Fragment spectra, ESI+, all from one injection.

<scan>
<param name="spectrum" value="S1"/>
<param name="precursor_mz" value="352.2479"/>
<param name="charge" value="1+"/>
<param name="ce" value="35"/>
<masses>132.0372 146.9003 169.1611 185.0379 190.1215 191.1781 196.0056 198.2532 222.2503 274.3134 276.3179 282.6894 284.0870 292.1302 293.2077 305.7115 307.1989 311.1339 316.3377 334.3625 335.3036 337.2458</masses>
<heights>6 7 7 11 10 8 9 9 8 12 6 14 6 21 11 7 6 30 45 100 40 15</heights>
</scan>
Best ion formula, uncertain: C20H34NO4+. A better scan would help confirm this. Much of the strong signal is not assigned to this ion. Eluted at 91.1 min.

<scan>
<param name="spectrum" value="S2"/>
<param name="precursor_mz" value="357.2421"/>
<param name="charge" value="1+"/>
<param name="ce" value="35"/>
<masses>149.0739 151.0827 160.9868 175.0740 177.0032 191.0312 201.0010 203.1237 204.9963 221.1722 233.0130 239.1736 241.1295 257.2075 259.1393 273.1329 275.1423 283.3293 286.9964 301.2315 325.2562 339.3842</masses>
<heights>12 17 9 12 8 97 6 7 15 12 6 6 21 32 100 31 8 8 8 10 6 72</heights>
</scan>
Composition C23H33O3+; not identified further. A better scan would help confirm this. Much of the strong signal is not assigned to this ion. Eluted at 88.2 min.

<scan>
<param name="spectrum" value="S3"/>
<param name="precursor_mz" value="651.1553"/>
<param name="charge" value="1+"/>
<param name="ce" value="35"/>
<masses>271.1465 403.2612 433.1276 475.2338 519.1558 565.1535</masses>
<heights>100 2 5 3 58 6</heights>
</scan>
Composition C29H31O17+; not identified further. A better scan would help confirm this. Eluted at 89.0 min.

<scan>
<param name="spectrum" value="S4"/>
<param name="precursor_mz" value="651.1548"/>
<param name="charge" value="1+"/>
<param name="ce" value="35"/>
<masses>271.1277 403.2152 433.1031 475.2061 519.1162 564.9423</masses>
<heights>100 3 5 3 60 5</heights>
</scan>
Composition C29H31O17+; not identified further. A better scan would help confirm this. Much of the strong signal is not assigned to this ion. Eluted at 90.2 min.

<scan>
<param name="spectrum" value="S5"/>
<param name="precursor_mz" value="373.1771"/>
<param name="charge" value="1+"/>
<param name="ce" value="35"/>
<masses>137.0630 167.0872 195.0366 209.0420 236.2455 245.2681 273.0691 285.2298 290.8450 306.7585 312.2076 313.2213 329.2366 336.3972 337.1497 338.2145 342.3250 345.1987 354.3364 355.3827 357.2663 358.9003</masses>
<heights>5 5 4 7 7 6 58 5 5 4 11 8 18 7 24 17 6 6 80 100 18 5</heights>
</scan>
Best ion formula, uncertain: C20H30KO4+. Another ion of the same compound would help confirm this. Much of the strong signal is not assigned to this ion. Eluted at 90.7 min.

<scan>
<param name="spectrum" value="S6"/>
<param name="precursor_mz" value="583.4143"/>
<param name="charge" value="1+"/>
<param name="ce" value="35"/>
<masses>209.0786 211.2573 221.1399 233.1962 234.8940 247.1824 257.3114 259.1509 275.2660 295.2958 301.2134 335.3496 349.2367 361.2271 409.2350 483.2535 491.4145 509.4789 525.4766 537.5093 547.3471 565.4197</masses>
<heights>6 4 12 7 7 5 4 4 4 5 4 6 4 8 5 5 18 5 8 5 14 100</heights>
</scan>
Best ion formula, uncertain: C40H55O3+. Another ion of the same compound would help confirm this. Much of the strong signal is not assigned to this ion. Eluted at 91.6 min.

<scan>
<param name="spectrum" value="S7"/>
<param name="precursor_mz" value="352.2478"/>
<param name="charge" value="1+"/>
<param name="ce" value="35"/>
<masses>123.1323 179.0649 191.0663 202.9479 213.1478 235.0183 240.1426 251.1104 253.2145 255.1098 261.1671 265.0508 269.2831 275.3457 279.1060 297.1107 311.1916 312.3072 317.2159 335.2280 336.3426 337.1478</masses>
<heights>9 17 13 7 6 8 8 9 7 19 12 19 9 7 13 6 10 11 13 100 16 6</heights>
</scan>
Best ion formula, uncertain: C20H34NO4+. Much of the strong signal is not assigned to this ion. Eluted at 90.7 min.

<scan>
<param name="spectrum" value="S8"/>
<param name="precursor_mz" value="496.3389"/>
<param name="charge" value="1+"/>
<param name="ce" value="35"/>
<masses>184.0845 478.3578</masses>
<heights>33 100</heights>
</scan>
Best ion formula, uncertain: C24H51NO7P+. A better scan would help confirm this. Much of the strong signal is not assigned to this ion. Eluted at 88.2 min.

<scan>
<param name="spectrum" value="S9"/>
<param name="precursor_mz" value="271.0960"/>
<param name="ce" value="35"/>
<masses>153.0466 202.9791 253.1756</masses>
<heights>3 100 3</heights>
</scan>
Composition C16H15O4+; not identified further. A better scan would help confirm this. Much of the strong signal is not assigned to this ion. Eluted at 89.3 min.

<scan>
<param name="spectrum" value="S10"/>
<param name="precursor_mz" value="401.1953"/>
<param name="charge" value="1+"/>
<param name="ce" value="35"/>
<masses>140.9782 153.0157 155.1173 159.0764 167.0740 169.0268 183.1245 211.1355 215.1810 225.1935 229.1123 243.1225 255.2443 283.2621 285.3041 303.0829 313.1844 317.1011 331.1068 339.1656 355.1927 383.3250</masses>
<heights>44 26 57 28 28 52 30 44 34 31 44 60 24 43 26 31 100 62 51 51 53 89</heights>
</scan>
Composition C23H29O6+; not identified further. A better scan would help confirm this. Much of the strong signal is not assigned to this ion. Eluted at 88.4 min.

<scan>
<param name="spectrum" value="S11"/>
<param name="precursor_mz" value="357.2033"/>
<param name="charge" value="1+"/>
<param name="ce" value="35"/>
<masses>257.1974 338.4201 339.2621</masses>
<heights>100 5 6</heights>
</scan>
Best ion formula, uncertain: C20H30NaO4+. Another ion of the same compound would help confirm this. Much of the strong signal is not assigned to this ion. Eluted at 90.7 min.

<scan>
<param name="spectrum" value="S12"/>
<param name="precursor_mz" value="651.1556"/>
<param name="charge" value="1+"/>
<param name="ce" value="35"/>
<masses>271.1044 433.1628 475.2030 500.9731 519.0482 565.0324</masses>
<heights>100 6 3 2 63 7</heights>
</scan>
Composition C29H31O17+; not identified further. A better scan would help confirm this. Eluted at 92.1 min.

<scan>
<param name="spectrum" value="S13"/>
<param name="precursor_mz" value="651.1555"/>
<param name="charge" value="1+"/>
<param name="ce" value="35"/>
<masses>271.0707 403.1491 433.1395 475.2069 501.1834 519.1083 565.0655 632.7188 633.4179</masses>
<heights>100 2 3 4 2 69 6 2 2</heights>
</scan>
Composition C29H31O17+; not identified further. A better scan would help confirm this. Much of the strong signal is not assigned to this ion. Eluted at 88.4 min.

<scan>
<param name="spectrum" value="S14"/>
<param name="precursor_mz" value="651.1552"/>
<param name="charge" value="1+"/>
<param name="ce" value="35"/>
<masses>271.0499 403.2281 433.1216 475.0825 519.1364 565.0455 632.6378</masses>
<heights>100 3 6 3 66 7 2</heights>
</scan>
Composition C29H31O17+; not identified further. A better scan would help confirm this. Much of the strong signal is not assigned to this ion. Eluted at 89.6 min.

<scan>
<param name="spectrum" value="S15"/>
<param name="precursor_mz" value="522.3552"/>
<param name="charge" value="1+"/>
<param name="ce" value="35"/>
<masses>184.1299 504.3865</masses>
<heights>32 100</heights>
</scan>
Composition C26H53NO7P+; not identified further. A better scan would help confirm this. Much of the strong signal is not assigned to this ion. Eluted at 90.4 min.

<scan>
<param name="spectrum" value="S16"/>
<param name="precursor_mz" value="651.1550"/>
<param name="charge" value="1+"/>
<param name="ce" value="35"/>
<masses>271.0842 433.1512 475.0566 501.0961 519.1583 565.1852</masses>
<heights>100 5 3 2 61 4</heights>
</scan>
Composition C29H31O17+; not identified further. A better scan would help confirm this. Much of the strong signal is not assigned to this ion. Eluted at 90.8 min.

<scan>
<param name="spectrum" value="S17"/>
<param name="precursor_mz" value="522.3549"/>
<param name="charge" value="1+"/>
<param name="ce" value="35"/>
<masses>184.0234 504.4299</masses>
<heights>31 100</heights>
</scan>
Composition C26H53NO7P+; not identified further. A better scan would help confirm this. Much of the strong signal is not assigned to this ion. Eluted at 89.8 min.

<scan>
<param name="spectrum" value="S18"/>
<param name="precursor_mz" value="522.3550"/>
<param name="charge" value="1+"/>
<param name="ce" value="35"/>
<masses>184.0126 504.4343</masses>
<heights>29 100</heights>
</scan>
Best ion formula, uncertain: C26H53NO7P+. Much of the strong signal is not assigned to this ion. Eluted at 89.8 min.

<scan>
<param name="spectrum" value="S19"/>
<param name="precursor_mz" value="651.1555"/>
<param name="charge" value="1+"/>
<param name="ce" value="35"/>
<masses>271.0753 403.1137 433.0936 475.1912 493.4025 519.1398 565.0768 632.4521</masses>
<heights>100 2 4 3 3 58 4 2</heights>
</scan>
Composition C29H31O17+; not identified further. A better scan would help confirm this. Estimated probability 0.98. Eluted at 91.4 min.
Peaks:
- 271.0753 C19H11O2+

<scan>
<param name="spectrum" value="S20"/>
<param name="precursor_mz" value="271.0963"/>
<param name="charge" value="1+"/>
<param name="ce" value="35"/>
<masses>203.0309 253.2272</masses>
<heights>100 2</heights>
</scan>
Best ion formula, uncertain: C16H15O4+. A better scan would help confirm this. Much of the strong signal is not assigned to this ion. Eluted at 88.8 min.

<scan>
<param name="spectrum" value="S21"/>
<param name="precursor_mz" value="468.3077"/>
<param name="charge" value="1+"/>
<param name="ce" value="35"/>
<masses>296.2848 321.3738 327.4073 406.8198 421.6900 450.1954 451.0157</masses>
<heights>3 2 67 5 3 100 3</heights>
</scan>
Best ion formula, uncertain: C22H47NO7P+. A better scan would help confirm this. Much of the strong signal is not assigned to this ion. Eluted at 88.9 min.

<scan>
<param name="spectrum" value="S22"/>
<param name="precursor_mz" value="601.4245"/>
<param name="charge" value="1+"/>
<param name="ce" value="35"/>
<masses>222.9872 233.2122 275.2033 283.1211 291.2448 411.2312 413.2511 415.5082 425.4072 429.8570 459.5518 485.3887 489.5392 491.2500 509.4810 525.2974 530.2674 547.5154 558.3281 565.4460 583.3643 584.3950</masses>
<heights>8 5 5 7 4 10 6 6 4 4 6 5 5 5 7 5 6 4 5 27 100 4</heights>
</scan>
Best ion formula, uncertain: C40H57O4+. A better scan would help confirm this. Much of the strong signal is not assigned to this ion. Eluted at 91.5 min.

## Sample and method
Listed for the study as a whole: Petroselinum crispum, blank sample
Instrument: LTQ-FT (Thermo Fisher Scientific)
Sample: tissue: shoot; treatment: greenhouse grown, 34S labeled; organism: Petroselinum crispum; cultivar: Paramount
Title: LC-MS analysis of parsley
